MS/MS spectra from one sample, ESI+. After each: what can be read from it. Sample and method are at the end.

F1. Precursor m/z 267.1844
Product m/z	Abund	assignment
254.173	17
212.130	13
211.129	33
211.117	30
210.113	10
185.106	16	C12H13N2+ loss of C6H10
184.098	100
183.091	93	C12H11N2+ loss of C6H12
182.087	41
169.085	14
167.069	49
166.066	91	C12H8N+
165.039	11
118.064	11	C8H8N+
C18H23N2+; most likely C18H22N2 as [M+H]+. No structure assigned. Estimated probability 0.71. Elutes at 0.8 min. CE 20.

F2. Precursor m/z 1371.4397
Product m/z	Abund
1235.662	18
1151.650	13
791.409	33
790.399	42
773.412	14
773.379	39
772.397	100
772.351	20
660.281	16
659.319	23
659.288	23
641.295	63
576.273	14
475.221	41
Reads as multiply charged ion. Another ion of the same compound would help confirm this. Estimated probability 0.90. The spectrum may be mixed. Elutes at 2.1 min. CE 20.

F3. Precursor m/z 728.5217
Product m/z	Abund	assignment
728.526	14	precursor
598.493	3
185.076	7
184.072	100	C5H15NO4P+
C40H75NO8P+; most likely C40H74NO8P as [M+H]+. No structure assigned. Class: Glycerophospholipids. A better scan would help confirm this. Estimated probability 0.76. Elutes at 3.7 min. CE 20.

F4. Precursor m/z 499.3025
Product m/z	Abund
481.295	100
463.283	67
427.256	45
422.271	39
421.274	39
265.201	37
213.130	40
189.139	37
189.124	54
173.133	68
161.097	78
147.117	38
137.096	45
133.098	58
Tentative composition C30H43O6+. A better scan would help confirm this. Some main peaks are unassigned, so the spectrum may be mixed. Elutes at 0.4 min. CE 20.

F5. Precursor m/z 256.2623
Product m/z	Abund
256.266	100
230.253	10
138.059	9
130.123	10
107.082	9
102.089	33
Tentative composition C16H34NO+. A better scan would help confirm this. Elutes at 2.4 min. CE 20.

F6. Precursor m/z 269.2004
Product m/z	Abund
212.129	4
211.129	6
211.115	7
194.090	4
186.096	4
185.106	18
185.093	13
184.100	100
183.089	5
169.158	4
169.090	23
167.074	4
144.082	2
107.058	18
[M+H]+ of C18H24N2; best candidate, uncertain: 6PPD, CC(C)CC(C)Nc1ccc(Nc2ccccc2)cc1. Class: Organonitrogen compounds. Estimated probability 0.51. Elutes at 0.6 min. CE 20.
Chance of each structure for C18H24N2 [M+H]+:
  6PPD, CC(C)CC(C)Nc1ccc(Nc2ccccc2)cc1 (0.51)
  4-N-(3-methylpentan-2-yl)-1-N-phenylbenzene-1,4-diamine, CCC(C)C(C)Nc1ccc(Nc2ccccc2)cc1 (0.05)
  something else (0.44)

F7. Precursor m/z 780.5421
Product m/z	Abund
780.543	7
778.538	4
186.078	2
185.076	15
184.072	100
Likely the lipid PC 36:6 (C44H76NO8P, [M+H]+). The selected precursor is its M+2 isotope peak. Estimated probability 0.78. Elutes at 3.6 min. CE 20.

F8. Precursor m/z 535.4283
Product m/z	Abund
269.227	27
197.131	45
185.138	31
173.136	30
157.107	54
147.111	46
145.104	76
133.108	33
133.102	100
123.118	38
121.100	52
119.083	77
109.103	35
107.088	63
Tentative composition C40H55+. A better scan would help confirm this. Some main peaks are unassigned, so the spectrum may be mixed. Elutes at 5.5 min. CE 20.

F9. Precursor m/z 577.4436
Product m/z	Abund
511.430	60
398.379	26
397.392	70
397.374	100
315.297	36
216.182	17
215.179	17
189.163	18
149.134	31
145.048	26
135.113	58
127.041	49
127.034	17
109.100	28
Ion formula C35H61O6+; adduct and structure open. A better scan would help confirm this. Some main peaks are unassigned, so the spectrum may be mixed. Elutes at 3.4 min. CE 20.

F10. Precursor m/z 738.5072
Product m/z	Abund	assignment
598.490	14
597.486	29
551.495	6
550.491	40
549.487	100	C35H65O4+
313.268	3
311.257	3
123.111	2
111.118	2
Tentative composition C41H73NO8P+. A better scan would help confirm this. Estimated probability 0.85. Elutes at 3.9 min. CE 20.

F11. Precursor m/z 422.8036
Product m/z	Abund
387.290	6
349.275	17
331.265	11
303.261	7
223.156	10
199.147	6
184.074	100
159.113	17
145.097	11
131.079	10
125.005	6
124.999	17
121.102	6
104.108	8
Reads as multiply charged ion. Another ion of the same compound would help confirm this. Estimated probability 0.90. Elutes at 3.2 min. CE 20.

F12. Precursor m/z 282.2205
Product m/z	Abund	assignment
282.221	71	precursor
212.144	2
211.137	6
211.126	5
210.141	2
210.126	11	C15H16N+ loss of C5H12
170.092	3
135.100	18
134.096	100	C9H12N+
133.091	5
119.077	4
119.069	3
106.068	5
106.062	5
[M+H]+ of C20H27N, probably DBDPA, CC(C)(C)c1ccc(Nc2ccc(C(C)(C)C)cc2)cc1. A better scan would help confirm this. Estimated probability 0.76. Elutes at 2.7 min. CE 20.
Chance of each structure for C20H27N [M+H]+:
  DBDPA, CC(C)(C)c1ccc(Nc2ccc(C(C)(C)C)cc2)cc1 (0.76)
  something else (0.24)

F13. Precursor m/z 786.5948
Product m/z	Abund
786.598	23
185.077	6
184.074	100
Tentative composition C44H85NO8P+. Estimated probability 0.81. Elutes at 4.6 min. CE 20.

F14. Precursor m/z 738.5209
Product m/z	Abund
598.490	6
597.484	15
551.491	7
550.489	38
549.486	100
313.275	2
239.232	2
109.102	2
Ranked ion formulas (unconfirmed): C38H77NO10P+, score 0.10. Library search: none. Elutes at 3.9 min. CE 20.

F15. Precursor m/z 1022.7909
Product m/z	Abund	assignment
1022.786	18	precursor
591.502	11	C37H67O5+
573.491	9	C37H65O4+
416.271	22
415.269	100	C22H39O7+
397.259	11	C22H37O6+
335.260	13	C21H35O3+
314.271	4
313.275	15	C19H37O3+
261.222	10	C18H29O+
240.239	8
239.237	45	C16H31O+
237.224	10
137.134	3
Tentatively CCC=CCC=CCC=CCCCCCCCC(=O)OCC(COC1OC(C(=O)O)C(O)C(O)C1OC(=O)CCCCCCCCCCCCCCC)OC(=O)CCCCCCCCCCCCCCC or a related isomer (C59H104O12, [M+NH4]+). Class: Organooxygen compounds. Estimated probability 0.62. Elutes at 6.2 min. CE 20.
Chance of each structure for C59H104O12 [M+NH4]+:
  CCC=CCC=CCC=CCCCCCCCC(=O)OCC(COC1OC(C(=O)O)C(O)C(O)C1OC(=O)CCCCCCCCCCCCCCC)OC(=O)CCCCCCCCCCCCCCC (0.62)
  something else (0.38)

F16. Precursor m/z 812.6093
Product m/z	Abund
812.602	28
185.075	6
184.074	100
C46H87NO8P+; most likely C46H86NO8P as [M+H]+. No structure assigned. Estimated probability 0.81. Elutes at 4.9 min. CE 20.

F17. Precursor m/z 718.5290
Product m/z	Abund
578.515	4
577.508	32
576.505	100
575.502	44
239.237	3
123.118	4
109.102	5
Tentative composition C39H75NO8P+. Class: Glycerophospholipids. The selected precursor is its M+2 isotope peak. Estimated probability 0.90. Elutes at 4.2 min. CE 20.

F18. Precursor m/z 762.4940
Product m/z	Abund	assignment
762.490	43	precursor
730.466	9	C38H69NO10P+ loss of CH4O
629.350	7
623.472	6
622.482	31
621.470	75	C37H65O7+
591.445	6
590.457	32
589.442	57
282.215	14
278.182	14
277.178	100	C17H25O3+
249.192	6
137.061	21	C8H9O2+
Tentatively the lipid PE 34:3;O3 (C39H72NO11P, [M+H]+). Estimated probability 0.56. Elutes at 2.8 min. CE 20.

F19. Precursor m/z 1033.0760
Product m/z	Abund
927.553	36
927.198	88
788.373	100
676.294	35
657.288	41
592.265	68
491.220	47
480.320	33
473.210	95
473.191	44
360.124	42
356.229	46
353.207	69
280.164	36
Reads as multiply charged ion. Another ion of the same compound would help confirm this. Estimated probability 0.90. The spectrum may be mixed. Elutes at 2.0 min. CE 20.

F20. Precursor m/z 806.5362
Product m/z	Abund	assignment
806.535	44	precursor
667.520	14
666.530	29
666.498	34
665.512	100
388.296	9
387.298	15
387.279	36
369.279	7
331.261	32	C22H35O2+
313.220	6
289.210	6
175.146	8
121.098	7
Tentative composition C45H77NO9P+. Class: Glycerophospholipids. Estimated probability 0.75. Elutes at 2.9 min. CE 20.

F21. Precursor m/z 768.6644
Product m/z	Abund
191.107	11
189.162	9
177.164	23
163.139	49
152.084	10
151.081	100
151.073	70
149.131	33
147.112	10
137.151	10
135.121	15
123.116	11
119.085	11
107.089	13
Ion formula C53H86NO2+; adduct and structure open. A better scan would help confirm this. Some main peaks are unassigned, so the spectrum may be mixed. Elutes at 6.3 min. CE 20.

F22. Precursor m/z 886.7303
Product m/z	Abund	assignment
725.706	19	C46H93O5+
725.676	33	C49H89O3+
724.704	30	C49H90NO2+
724.678	100	C45H90NO5+
708.675	12
707.690	17	C46H91O4+
707.662	29	C45H87O5+
706.666	86	C45H88NO4+
688.657	41	C45H86NO3+
688.608	7	C40H82NO7+
670.637	8	C41H84NO5+
298.278	8
280.260	26
262.244	16
Likely the lipid HexCer 45:1;O4 (C51H99NO10, [M+H]+). Estimated probability 0.82. Elutes at 6.0 min. CE 20.

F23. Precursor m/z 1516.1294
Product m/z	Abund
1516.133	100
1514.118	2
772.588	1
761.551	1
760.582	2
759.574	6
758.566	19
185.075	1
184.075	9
Ion formula C84H161N2O16P2+; adduct and structure open. Another ion of the same compound would help confirm this. Elutes at 4.2 min. CE 20.

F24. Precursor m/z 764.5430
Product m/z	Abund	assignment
577.511	6
577.486	4
576.506	44
575.502	100	C37H67O4+
575.411	2
311.256	3
121.101	2
111.114	3
Tentative composition C40H79NO10P+. Class: Glycerophospholipids. Estimated probability 0.86. Elutes at 4.0 min. CE 20.

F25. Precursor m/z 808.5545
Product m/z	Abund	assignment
612.487	20
612.462	42
611.472	100
611.441	32
610.455	46	C35H65NO5P+
609.452	25
336.260	22
335.257	80	C21H35O3+
333.242	20	C21H33O3+
261.215	17
259.206	32	C18H27O+
241.194	16	C18H25+
171.115	13
147.115	12	C11H15+
Likely the lipid PE 40:6;O (C45H78NO9P, [M+H]+). A better scan would help confirm this. Estimated probability 0.77. Elutes at 3.0 min. CE 20.

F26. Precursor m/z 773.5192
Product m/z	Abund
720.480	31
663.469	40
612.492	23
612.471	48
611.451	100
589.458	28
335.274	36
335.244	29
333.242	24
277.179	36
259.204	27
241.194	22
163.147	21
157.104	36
Formula: undetermined. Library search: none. Elutes at 3.0 min. CE 20.

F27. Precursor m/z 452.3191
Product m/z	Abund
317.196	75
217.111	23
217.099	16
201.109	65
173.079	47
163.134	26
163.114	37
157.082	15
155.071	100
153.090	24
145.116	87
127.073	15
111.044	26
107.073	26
Tentative composition C22H46NO8+. Some main peaks are unassigned, so the spectrum may be mixed. Elutes at 1.0 min. CE 20.

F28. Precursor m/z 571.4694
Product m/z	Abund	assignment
571.471	100	precursor
261.222	7	C18H29O+
211.833	9
175.160	12
145.103	10	C11H13+
133.103	10
123.117	6	C9H15+
121.096	13
119.085	11	C9H11+
117.076	6
111.118	7	C8H15+
109.102	8	C8H13+
107.087	15	C8H11+
107.078	11
Tentative composition C37H63O4+. A better scan would help confirm this. Estimated probability 0.80. Elutes at 3.6 min. CE 20.

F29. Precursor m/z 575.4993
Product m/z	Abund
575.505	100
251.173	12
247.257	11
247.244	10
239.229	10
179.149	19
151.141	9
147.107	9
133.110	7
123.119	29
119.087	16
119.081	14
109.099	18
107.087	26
Tentative composition C37H67O4+. A better scan would help confirm this. Elutes at 5.2 min. CE 20.

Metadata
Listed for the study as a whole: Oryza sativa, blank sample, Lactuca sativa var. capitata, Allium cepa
Mass spectrometer: Waters Xevo G2 Q-Tof
Run details: growth med: soil (promix and vermiculite); tissue: leaf, stem; organism: Cucumis melo var. makuwa; cultivar: Kintaro
Project: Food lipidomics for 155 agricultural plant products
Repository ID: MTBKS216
